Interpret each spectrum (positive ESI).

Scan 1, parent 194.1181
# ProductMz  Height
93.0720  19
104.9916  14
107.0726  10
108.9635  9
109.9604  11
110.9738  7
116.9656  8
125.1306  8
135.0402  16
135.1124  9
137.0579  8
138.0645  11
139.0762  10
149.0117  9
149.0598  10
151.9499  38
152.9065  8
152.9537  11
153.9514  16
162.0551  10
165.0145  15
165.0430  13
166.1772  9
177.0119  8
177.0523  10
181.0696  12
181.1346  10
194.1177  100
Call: Best ion formula, uncertain: C11H16NO2+. This scan alone may not settle the call. Some main peaks are unassigned, so the spectrum may be mixed. RT 5.9 min.

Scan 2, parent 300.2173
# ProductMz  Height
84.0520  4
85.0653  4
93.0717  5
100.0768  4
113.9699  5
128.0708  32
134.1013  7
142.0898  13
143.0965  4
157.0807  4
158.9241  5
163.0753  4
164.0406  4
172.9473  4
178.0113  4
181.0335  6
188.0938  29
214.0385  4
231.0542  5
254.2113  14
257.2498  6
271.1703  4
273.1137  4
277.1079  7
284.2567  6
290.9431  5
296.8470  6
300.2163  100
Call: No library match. Formula: undetermined. Fragments with one fitting formula: 100.0768 C5H10NO+, 85.0653 C5H9O+. RT 5.8 min.

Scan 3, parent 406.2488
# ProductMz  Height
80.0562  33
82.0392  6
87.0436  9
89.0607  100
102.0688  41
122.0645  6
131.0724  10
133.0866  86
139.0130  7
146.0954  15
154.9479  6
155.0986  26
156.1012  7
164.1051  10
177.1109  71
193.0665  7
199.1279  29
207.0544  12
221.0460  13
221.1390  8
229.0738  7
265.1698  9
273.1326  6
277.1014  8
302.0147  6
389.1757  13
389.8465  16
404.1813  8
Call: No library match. Formula: undetermined. Fragments with one fitting formula: 133.0866 C6H13O3+, 89.0607 C4H9O2+. RT 4.9 min.

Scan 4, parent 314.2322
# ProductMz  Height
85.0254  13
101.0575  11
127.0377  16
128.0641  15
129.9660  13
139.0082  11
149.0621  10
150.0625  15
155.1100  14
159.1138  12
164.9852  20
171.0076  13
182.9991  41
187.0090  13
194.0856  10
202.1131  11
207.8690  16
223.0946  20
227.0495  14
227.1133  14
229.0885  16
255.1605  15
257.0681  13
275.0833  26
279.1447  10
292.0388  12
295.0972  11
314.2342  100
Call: Best ion formula, uncertain: C17H32NO4+. This scan alone may not settle the call. Some main peaks are unassigned, so the spectrum may be mixed. RT 5.9 min.

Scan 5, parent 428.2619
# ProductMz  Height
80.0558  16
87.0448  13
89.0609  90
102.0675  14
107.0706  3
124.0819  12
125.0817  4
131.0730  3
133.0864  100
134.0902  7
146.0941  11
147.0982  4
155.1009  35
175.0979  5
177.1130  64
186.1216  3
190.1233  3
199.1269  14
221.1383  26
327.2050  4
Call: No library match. Formula: undetermined. Fragments with one fitting formula: 133.0864 C6H13O3+, 87.0448 C4H7O2+. RT 4.9 min.

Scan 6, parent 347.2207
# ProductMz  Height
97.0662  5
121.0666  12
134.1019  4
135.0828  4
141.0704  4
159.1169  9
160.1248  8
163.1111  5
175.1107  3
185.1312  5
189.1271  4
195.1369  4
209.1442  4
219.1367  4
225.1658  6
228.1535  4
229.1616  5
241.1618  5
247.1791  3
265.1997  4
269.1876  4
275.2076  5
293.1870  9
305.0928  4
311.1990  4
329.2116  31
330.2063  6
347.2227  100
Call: Best ion formula, uncertain: C21H31O4+. RT 5.9 min.

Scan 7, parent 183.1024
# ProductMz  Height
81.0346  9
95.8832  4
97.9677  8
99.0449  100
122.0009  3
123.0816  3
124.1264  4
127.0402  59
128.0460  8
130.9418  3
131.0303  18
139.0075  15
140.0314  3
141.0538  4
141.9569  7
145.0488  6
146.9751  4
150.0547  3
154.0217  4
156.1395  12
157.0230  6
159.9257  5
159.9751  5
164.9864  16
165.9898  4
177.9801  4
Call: Best ion formula, uncertain: C10H15O3+. Possibly formed in the source. Estimated probability 0.59. RT 6.0 min.
Assigned peaks: 81.0346 C5H5O+; 99.0449 C5H7O2+; 127.0402 C6H7O3+

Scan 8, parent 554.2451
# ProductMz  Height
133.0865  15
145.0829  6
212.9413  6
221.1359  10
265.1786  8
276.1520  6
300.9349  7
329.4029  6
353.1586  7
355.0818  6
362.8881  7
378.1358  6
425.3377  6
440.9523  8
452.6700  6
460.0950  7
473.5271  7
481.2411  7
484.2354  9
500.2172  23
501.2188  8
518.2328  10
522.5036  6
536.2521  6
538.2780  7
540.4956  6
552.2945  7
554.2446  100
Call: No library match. Formula: undetermined. Precursor loses 3 H2O to 500.2172. Fragments with one fitting formula: 133.0865 C6H13O3+. RT 5.8 min.

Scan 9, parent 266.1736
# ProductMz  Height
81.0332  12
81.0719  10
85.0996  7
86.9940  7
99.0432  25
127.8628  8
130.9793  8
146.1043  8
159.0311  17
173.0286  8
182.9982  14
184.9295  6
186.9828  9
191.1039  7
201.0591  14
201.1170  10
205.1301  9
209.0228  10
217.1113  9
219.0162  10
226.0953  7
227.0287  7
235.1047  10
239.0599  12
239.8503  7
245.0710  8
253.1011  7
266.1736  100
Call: Best ion formula, uncertain: C13H25NNaO3+. Another ion of the same compound would help confirm this. RT 5.9 min.

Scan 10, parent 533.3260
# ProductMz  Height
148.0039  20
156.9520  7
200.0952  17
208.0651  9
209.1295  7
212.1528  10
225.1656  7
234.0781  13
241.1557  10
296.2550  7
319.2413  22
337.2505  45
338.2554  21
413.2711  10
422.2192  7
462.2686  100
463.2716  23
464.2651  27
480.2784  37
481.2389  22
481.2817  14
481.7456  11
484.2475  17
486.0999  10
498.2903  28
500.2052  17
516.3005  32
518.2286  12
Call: [M+NH4]+ of C26H45NO7S; probably Taurocholic acid, CC(CCC(=O)NCCS(=O)(=O)O)C1CCC2C3C(O)CC4CC(O)CCC4(C)C3CC(O)C12C or a near isomer. Estimated probability 0.78. RT 5.8 min.
Structure candidates for C26H45NO7S [M+NH4]+, most likely first: Taurocholic acid, CC(CCC(=O)NCCS(=O)(=O)O)C1CCC2C3C(O)CC4CC(O)CCC4(C)C3CC(O)C12C 0.40; CC(CCC(=O)NCCS(=O)(=O)O)C1CCC2C3(O)CCC4CC(O)CCC4(C)C3CC(O)C12C 0.09; CC(CCC(=O)NCCS(=O)(=O)O)C1CCC2C3C(O)CC4CC(O)CCC4(C)C3(O)CCC12C 0.05; CC1CC(O)CC2CC(O)C3C(CC(O)C4(C)C(C(C)CCC(=O)NCCS(=O)(=O)O)CCC34)C12 0.05; CC(CCC(=O)NCCS(=O)(=O)O)C1C(O)CC2C3C(O)CC4CC(O)CCC4(C)C3CCC21C 0.04; something else 0.37
Assigned peaks: 200.0952 C12H12N2O+•; 208.0651 C7H14NO4S+; 209.1295 C11H17N2O2+; 225.1656 C17H21+; 234.0781 C12H12NO4+; 241.1557 C12H21N2O3+; 337.2505 C19H33N2O3+; 413.2711 C18H41N2O6S+; 462.2686 C26H40NO4S+; 498.2903 C26H44NO6S+; 516.3005 C26H46NO7S+

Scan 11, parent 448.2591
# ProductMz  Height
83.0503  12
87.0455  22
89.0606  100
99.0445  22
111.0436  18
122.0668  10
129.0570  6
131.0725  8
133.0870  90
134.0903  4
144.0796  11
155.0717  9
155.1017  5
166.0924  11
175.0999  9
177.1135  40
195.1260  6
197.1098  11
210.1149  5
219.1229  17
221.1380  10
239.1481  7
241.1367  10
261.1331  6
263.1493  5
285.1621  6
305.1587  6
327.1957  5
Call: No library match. Formula: undetermined. Fragments with one fitting formula: 155.0717 C8H11O3+, 133.0870 C6H13O3+, 99.0445 C5H7O2+, 89.0606 C4H9O2+. RT 4.9 min.

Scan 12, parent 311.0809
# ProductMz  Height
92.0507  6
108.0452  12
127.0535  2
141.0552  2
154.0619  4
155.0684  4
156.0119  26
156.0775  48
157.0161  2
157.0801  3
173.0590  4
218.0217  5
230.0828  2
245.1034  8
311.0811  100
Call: Likely Sulfadimethoxine, COc1cc(NS(=O)(=O)c2ccc(N)cc2)nc(OC)n1 (C12H14N4O4S, [M+H]+). Estimated probability 0.79. RT 5.0 min.
Structure candidates for C12H14N4O4S [M+H]+, most likely first: Sulfadimethoxine, COc1cc(NS(=O)(=O)c2ccc(N)cc2)nc(OC)n1 0.79; sulphamoprine, COc1cc(OC)nc(NS(=O)(=O)c2ccc(N)cc2)n1 0.09; Sulfadoxine, COc1ncnc(NS(=O)(=O)c2ccc(N)cc2)c1OC 0.05; something else 0.07
Assigned peaks: 92.0507 C6H6N+ (piece *c1ccc(N)cc1); 108.0452 C6H6NO+; 141.0552 C7H9O3+; 154.0619 C6H8N3O2+ (piece *Nc1cc(OC)nc(OC)n1); 156.0119 C6H6NO2S+ (piece *S(=O)(=O)c1ccc(N)cc1); 156.0775 C6H10N3O2+ (piece *Nc1cc(OC)nc(OC)n1); 311.0811 precursor

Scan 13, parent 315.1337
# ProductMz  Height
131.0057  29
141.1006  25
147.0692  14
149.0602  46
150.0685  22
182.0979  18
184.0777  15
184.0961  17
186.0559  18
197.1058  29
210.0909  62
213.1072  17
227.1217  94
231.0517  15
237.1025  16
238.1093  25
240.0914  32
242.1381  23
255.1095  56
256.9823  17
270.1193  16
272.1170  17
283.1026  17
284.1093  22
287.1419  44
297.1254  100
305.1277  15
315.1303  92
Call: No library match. Formula: undetermined. Precursor loses H2O to 297.1254. RT 5.7 min.

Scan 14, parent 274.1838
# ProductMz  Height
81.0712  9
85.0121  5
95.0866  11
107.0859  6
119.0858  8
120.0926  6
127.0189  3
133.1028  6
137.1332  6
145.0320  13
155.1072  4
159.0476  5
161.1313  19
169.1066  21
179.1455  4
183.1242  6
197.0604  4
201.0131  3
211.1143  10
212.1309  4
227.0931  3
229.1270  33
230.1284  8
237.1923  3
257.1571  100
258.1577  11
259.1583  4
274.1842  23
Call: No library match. Formula: undetermined. Precursor loses C2H7N to 229.1270. Fragments with one fitting formula: 137.1332 C10H17+, 95.0866 C7H11+. RT 6.1 min.

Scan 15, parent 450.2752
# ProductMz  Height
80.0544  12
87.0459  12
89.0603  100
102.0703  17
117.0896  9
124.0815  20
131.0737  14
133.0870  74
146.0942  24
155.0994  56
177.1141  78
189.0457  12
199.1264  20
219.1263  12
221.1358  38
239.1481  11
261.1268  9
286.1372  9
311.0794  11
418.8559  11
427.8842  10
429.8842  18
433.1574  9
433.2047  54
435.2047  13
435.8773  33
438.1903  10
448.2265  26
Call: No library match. Formula: undetermined. Fragments with one fitting formula: 133.0870 C6H13O3+, 89.0603 C4H9O2+. RT 5.0 min.

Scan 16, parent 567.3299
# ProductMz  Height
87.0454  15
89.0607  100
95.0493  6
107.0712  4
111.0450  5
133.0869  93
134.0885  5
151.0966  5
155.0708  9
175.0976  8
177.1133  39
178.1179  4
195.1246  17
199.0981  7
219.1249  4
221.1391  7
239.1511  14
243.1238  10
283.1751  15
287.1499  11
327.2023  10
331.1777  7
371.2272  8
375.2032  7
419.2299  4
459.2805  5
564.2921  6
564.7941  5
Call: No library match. Formula: undetermined. Fragments with one fitting formula: 155.0708 C8H11O3+, 133.0869 C6H13O3+, 111.0450 C6H7O2+, 89.0607 C4H9O2+. RT 4.9 min.

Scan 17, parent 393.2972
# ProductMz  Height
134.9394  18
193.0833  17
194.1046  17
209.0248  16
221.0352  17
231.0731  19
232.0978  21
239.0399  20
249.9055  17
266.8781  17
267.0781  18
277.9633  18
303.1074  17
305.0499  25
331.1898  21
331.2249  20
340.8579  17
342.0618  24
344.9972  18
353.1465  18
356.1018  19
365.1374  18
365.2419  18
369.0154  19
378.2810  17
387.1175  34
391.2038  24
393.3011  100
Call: The ion is C22H42NaO4+. Another ion of the same compound would help confirm this. Some main peaks are unassigned, so the spectrum may be mixed. RT 6.0 min.

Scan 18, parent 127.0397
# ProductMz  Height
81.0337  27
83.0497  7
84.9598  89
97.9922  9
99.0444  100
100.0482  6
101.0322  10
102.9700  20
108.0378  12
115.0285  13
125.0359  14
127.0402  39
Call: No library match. Formula: undetermined. Precursor loses CO to 99.0444, CH2O2 to 81.0337. Fragments with one fitting formula: 99.0444 C5H7O2+, 83.0497 C5H7O+, 81.0337 C5H5O+. RT 6.0 min.

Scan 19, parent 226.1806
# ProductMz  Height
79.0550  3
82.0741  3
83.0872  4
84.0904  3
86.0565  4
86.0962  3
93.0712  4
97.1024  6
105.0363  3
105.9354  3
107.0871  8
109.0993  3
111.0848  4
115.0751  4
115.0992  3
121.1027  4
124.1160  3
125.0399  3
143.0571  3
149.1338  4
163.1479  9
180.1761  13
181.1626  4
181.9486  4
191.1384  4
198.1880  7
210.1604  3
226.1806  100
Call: The ion is C13H24NO2+. This scan alone may not settle the call. RT 5.9 min.

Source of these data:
Species: Mus musculus
Instrument: maXis 4G
Preparation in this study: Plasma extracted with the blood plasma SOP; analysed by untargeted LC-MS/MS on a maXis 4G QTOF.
Group: germ-free mouse
Data set: Nobel twin study blood plasma
Keywords: blood, serum, twins, NAFLD, Cirrhosis
MassIVE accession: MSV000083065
